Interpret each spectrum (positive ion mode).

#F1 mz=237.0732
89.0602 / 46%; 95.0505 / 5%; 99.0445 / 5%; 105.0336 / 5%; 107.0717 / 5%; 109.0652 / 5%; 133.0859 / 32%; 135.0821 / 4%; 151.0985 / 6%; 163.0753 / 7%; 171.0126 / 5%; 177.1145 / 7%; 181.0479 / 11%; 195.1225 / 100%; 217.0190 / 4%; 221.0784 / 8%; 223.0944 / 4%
Tentative composition C10H14NaO5+. This ion alone may not settle the call. Some main peaks are unassigned, so the spectrum may be mixed. Eluted at 0.7 min.

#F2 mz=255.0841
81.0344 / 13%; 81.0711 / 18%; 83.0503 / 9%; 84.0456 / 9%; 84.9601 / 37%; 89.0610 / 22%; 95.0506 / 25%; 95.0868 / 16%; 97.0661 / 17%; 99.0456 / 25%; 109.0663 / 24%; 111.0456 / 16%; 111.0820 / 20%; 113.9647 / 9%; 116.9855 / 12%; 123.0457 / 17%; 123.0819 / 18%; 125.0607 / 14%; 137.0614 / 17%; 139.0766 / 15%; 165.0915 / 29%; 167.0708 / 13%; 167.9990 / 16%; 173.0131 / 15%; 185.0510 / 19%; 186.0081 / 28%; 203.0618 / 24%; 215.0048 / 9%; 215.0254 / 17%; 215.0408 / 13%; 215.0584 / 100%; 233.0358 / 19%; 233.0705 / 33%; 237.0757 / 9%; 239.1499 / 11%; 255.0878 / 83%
Unassigned. Eluted at 0.7 min.

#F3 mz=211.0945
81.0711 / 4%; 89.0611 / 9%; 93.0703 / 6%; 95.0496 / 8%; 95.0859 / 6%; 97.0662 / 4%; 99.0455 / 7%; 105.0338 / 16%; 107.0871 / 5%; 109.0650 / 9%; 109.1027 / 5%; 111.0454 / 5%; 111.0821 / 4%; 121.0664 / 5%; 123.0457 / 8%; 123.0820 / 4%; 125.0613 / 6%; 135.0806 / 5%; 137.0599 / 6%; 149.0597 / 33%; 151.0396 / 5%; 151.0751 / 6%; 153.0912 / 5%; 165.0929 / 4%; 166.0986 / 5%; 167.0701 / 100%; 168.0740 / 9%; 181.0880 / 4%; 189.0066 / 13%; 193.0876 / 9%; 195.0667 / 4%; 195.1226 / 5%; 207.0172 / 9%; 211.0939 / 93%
Tentative composition C9H16NaO4+. This scan alone may not settle the call. Eluted at 0.7 min.

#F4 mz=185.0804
79.0548 / 28% "C6H7+ (C3H6O4 lost)"; 81.0704 / 55% "C6H9+ (C3H4O4 lost)"; 85.0289 / 30% "C4H5O2+ (C5H8O2 lost)"; 85.0653 / 39% "C5H9O+ (C4H4O3 lost)"; 87.0446 / 29% "C4H7O2+ (C5H6O2 lost)"; 93.0703 / 30% "C7H9+ (C2H4O4 lost)"; 95.0495 / 27% "C6H7O+ (C3H6O3 lost)"; 95.0859 / 39% "C7H11+ (C2H2O4 lost)"; 97.0652 / 50% "C6H9O+ (C3H4O3 lost)"; 98.0604 / 57%; 102.0917 / 59%; 107.0495 / 25% "C7H7O+ (C2H6O3 lost)"; 107.0858 / 36% "C8H11+ (CH2O4 lost)"; 109.0651 / 87% "C7H9O+ (C2H4O3 lost)"; 113.0963 / 29% "C7H13O+ (C2O3 lost)"; 114.9565 / 38%; 115.9644 / 30%; 116.9722 / 58%; 117.9799 / 100%; 119.9753 / 35%; 121.0649 / 60% "C8H9O+ (CH2O2 + H2O lost)"; 123.0805 / 40%; 125.0598 / 68% "C7H9O2+ (C2H4O2 lost)"; 125.0962 / 32%; 127.0754 / 31% "C7H11O2+ (C2H2O2 lost)"; 132.9667 / 30%; 138.0914 / 24%; 139.0754 / 42% "C8H11O2+ (CH2O2 lost)"; 141.0908 / 49% "C8H13O2+ (CO2 lost)"; 149.0596 / 39% "C9H9O2+ (2 H2O lost)"; 153.0546 / 26% "C8H9O3+ (CH4O lost)"; 161.9695 / 32%; 166.0861 / 38%; 167.0722 / 32%; 167.1087 / 37%; 185.0802 / 31% "C9H13O4+ (precursor)"
Likely formula C9H12O4 ([M+H]+, ion C9H13O4+). (p = 0.78). Eluted at 0.7 min.

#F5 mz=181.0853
79.0547 / 5% "C6H7+ (C4H6O3 lost)"; 81.0704 / 7% "C6H9+ (C4H4O3 lost)"; 83.0497 / 5% "C5H7O+ (C5H6O2 lost)"; 85.0289 / 7% "C4H5O2+ (C6H8O lost)"; 90.9482 / 6%; 91.0546 / 6% "C7H7+ (C3H6O3 lost)"; 93.0703 / 13% "C7H9+ (C3H4O3 lost)"; 95.0496 / 30% "C6H7O+ (C4H6O2 lost)"; 95.0859 / 8% "C7H11+ (C3H2O3 lost)"; 97.0652 / 8% "C6H9O+ (C4H4O2 lost)"; 99.0444 / 26% "C5H7O2+ (C5H6O lost)"; 107.0493 / 5% "C7H7O+ (C3H6O2 lost)"; 107.0858 / 10% "C8H11+ (C2H2O3 lost)"; 109.0651 / 11% "C7H9O+ (C3H4O2 lost)"; 111.0807 / 9% "C7H11O+ (C3H2O2 lost)"; 111.9686 / 6%; 112.9669 / 5%; 113.9639 / 100%; 121.0650 / 14% "C8H9O+ (C2H4O2 lost)"; 123.0442 / 27% "C7H7O2+ (C3H6O lost)"; 123.0805 / 12%; 125.0599 / 5% "C7H9O2+ (C3H4O lost)"; 131.9742 / 45%; 135.0804 / 32%; 137.0598 / 15% "C8H9O2+ (C2H4O lost)"; 137.0959 / 5% "C9H13O+ (CO2 lost)"; 139.0753 / 16% "C8H11O2+ (C2H2O lost)"; 141.9586 / 21%; 155.0703 / 5% "C8H11O3+ (C2H2 lost)"; 159.9690 / 29%; 163.0752 / 23% "C10H11O2+ (H2O lost)"; 164.1067 / 7%; 165.0913 / 7%; 181.0852 / 29% "C10H13O3+ (precursor)"
Tentative composition C10H13O3+. (p = 0.67). Eluted at 0.7 min.

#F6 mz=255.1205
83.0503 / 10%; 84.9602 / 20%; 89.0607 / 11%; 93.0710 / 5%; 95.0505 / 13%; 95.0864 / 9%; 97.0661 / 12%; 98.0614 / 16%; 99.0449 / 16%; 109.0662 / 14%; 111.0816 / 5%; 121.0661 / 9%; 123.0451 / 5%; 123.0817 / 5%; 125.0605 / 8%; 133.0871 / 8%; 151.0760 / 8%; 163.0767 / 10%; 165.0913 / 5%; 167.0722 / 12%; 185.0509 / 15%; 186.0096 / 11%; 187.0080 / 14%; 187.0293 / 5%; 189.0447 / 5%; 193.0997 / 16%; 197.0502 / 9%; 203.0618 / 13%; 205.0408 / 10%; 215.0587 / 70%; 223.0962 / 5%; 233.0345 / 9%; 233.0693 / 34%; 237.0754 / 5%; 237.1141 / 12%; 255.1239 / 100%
Unknown. Eluted at 0.8 min.

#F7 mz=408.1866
167.0702 / 100% "C9H11O3+"; 168.0735 / 11%; 193.0858 / 4% "C11H13O3+"; 211.0963 / 17% "C11H15O4+ (C6H15NO6 lost)"; 229.1070 / 10% "C11H17O5+ (C6H13NO5 lost)"
Tentatively COc1cc(CC(O)CO)cc(OC)c1OC1OC(CO)C(O)C(O)C1O or a related isomer (C17H26O10, [M+NH4]+). (p = 0.53). Eluted at 0.8 min.
Candidates for C17H26O10 [M+NH4]+, with the chance of each: COc1cc(CC(O)CO)cc(OC)c1OC1OC(CO)C(O)C(O)C1O, p=0.53; Todatriol glucoside, COc1cc(CC(O)COC2OC(CO)C(O)C(O)C2O)cc(O)c1OC, p=0.10; COc1cc(CC(O)COC2OC(CO)C(O)C(O)C2O)cc(OC)c1O, p=0.06; not listed, p=0.31

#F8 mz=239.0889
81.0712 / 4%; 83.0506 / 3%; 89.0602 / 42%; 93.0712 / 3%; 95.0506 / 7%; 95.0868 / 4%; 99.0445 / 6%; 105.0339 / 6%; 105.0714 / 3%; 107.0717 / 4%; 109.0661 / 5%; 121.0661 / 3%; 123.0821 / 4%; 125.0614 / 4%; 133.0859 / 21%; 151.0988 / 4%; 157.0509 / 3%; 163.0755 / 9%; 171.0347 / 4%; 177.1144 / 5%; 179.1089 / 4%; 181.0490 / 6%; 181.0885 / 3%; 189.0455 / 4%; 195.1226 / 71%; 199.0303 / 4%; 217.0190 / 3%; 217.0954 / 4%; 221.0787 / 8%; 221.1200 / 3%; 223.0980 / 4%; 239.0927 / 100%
Neutral losses: H2O to 221.0787. Fragments with one fitting formula: 99.0445 C5H7O2+, 89.0602 C4H9O2+. Often a marker: 89.0602 (polyethylene glycol unit); isomers are possible. Eluted at 0.8 min.

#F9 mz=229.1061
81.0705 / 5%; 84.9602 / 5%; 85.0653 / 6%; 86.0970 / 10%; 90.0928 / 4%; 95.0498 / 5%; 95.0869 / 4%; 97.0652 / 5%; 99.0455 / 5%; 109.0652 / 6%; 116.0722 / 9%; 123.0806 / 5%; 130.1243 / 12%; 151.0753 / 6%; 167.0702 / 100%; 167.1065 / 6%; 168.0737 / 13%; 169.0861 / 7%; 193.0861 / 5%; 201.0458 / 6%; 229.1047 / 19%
Fragments with one fitting formula: 109.0652 C7H9O+, 95.0498 C6H7O+, 86.0970 C5H12N+, 85.0653 C5H9O+, 81.0705 C6H9+. Eluted at 0.8 min.

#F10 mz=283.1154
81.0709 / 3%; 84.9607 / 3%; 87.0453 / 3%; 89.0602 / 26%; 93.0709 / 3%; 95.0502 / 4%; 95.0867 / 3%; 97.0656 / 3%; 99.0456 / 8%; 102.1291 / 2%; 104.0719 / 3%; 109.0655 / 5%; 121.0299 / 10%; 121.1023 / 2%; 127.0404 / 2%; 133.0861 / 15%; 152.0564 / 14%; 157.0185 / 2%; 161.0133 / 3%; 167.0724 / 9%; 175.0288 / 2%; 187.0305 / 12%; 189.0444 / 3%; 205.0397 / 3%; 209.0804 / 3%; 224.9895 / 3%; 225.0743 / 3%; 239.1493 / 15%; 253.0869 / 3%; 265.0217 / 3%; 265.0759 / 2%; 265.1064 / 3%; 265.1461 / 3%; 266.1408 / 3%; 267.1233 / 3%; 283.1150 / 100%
Neutral losses: H2O to 265.1064. Fragments with one fitting formula: 109.0655 C7H9O+, 97.0656 C6H9O+, 89.0602 C4H9O2+. Often a marker: 89.0602 (polyethylene glycol unit); isomers are possible. Eluted at 0.8 min.

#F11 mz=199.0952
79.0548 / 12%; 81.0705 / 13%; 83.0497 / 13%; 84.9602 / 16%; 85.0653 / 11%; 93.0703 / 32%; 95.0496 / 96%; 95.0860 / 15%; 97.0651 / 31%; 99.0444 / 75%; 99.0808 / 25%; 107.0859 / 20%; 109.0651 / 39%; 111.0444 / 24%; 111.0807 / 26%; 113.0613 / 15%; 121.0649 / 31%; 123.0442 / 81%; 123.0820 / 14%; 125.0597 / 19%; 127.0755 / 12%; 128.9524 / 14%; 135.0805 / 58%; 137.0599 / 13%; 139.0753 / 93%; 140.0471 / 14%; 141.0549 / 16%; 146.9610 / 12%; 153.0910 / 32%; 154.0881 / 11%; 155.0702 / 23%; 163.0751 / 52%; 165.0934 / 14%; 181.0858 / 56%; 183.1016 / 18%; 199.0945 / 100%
Neutral losses: H2O to 181.0858, 2 H2O to 163.0751, C2H4O2 to 139.0753. Fragments with one fitting formula: 155.0702 C8H11O3+, 141.0549 C7H9O3+, 127.0755 C7H11O2+, 125.0597 C7H9O2+, 123.0442 C7H7O2+, 121.0649 C8H9O+, 111.0807 C7H11O+, 111.0444 C6H7O2+, 109.0651 C7H9O+, 107.0859 C8H11+, 99.0808 C6H11O+, 99.0444 C5H7O2+, 97.0651 C6H9O+, 95.0860 C7H11+, 95.0496 C6H7O+, 93.0703 C7H9+, 85.0653 C5H9O+, 83.0497 C5H7O+, 81.0705 C6H9+, 79.0548 C6H7+. Eluted at 0.8 min.

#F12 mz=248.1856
81.0705 / 22% "C6H9+ (C6H17NO4 lost)"; 85.0661 / 38%; 93.0710 / 7%; 95.0502 / 7% "C6H7O+ (C6H19NO3 lost)"; 95.0868 / 20%; 97.0660 / 20%; 99.0444 / 32% "C5H7O2+ (C7H19NO2 lost)"; 107.0868 / 13%; 109.0650 / 49% "C7H9O+ (C5H17NO3 lost)"; 111.0812 / 8% "C7H11O+ (C5H15NO3 lost)"; 113.0972 / 14%; 121.1022 / 7%; 123.0813 / 11%; 124.0883 / 17%; 125.0608 / 15%; 125.0965 / 27%; 127.0756 / 42% "C7H11O2+ (C5H15NO2 lost)"; 127.1126 / 10% "C8H15O+ (C4H11NO3 lost)"; 149.0977 / 19%; 151.0762 / 9%; 155.0713 / 8%; 155.1065 / 85% "C9H15O2+ (C3H11NO2 lost)"; 167.0723 / 12%; 167.1065 / 100% "C10H15O2+ (C2H11NO2 lost)"; 179.1081 / 7%; 184.0992 / 16%; 185.1015 / 11%; 185.1169 / 83% "C10H17O3+ (C2H9NO lost)"; 186.1233 / 13%; 195.1016 / 29%; 197.1176 / 34%; 203.1298 / 13%; 213.1153 / 17%; 215.0943 / 19%; 215.1307 / 17%; 248.1889 / 12%
Likely formula C12H22O4 ([M+NH4]+, ion C12H26NO4+). (p = 0.80). Eluted at 0.8 min.

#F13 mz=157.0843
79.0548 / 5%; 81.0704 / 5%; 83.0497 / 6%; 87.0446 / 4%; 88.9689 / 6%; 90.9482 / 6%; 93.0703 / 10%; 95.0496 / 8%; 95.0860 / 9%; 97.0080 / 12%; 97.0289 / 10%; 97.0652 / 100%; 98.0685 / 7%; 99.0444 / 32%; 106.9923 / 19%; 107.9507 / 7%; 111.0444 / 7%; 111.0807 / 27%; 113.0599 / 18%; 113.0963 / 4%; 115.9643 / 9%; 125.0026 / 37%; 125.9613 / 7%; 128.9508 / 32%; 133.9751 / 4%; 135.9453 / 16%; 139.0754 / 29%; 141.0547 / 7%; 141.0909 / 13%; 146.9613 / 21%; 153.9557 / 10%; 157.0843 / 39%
Fragments with one fitting formula: 141.0547 C7H9O3+, 113.0599 C6H9O2+, 111.0807 C7H11O+, 111.0444 C6H7O2+, 99.0444 C5H7O2+, 97.0289 C5H5O2+, 83.0497 C5H7O+. Eluted at 0.9 min.

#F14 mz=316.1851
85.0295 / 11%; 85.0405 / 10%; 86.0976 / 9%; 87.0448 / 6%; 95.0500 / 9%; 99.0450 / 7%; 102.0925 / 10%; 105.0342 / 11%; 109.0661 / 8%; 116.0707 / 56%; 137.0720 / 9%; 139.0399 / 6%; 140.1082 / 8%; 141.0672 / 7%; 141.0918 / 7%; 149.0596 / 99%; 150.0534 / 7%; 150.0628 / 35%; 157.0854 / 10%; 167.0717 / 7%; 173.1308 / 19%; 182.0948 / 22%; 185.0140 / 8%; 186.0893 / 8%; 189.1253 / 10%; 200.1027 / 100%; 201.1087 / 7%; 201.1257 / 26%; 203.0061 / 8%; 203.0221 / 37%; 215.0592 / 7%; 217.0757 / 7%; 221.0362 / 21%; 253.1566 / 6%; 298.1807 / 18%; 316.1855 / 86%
Fragments with one fitting formula: 116.0707 C5H10NO2+, 87.0448 C4H7O2+. Eluted at 0.9 min.

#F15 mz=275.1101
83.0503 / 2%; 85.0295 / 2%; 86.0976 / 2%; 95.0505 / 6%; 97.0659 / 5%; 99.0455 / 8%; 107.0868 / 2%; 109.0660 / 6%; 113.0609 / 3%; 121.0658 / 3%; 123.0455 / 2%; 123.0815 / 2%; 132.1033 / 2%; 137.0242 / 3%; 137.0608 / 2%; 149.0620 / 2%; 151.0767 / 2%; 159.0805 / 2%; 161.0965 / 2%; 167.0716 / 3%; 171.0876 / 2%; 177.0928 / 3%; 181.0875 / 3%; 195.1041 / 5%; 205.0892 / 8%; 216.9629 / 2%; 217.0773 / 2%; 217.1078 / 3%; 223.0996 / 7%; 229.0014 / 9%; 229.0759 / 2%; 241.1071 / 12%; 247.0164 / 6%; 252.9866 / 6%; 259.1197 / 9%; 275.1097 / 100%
Probably not a sample metabolite as such: calcium adduct ion, CaC10H23N2O2S+. (p = 0.50). Eluted at 0.9 min.

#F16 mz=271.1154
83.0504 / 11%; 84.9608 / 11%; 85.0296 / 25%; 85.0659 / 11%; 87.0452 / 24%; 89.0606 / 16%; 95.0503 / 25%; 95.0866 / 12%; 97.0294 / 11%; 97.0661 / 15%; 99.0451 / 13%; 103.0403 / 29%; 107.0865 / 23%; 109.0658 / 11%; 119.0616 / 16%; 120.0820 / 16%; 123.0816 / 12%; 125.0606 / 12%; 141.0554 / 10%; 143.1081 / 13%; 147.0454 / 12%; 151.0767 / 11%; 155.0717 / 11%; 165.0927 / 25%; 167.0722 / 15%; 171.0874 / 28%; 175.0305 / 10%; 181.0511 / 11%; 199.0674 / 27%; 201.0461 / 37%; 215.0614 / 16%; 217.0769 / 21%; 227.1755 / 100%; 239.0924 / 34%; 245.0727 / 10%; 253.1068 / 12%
Fragments with one fitting formula: 171.0874 C6H11N4O2+. Eluted at 0.9 min.

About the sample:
Listed for the study as a whole: Homo sapiens, environmental samples
Instrument: Orbitrap (Q-Exactive)
Study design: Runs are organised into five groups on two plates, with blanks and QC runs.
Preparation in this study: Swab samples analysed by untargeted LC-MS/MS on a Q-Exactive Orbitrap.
Material: swab
